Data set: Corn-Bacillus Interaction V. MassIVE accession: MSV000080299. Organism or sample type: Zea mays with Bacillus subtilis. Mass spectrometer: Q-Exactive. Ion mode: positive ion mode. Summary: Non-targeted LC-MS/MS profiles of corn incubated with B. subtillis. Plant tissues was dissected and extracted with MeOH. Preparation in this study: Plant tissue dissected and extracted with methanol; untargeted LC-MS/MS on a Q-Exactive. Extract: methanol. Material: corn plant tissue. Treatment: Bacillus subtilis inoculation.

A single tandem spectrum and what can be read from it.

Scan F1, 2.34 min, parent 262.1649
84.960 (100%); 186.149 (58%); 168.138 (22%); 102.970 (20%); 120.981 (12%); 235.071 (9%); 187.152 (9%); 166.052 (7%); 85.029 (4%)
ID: Tentative composition C12H24NO5+. This spectrum alone may not be enough to confirm it. Much of the strong signal is not assigned to this ion.
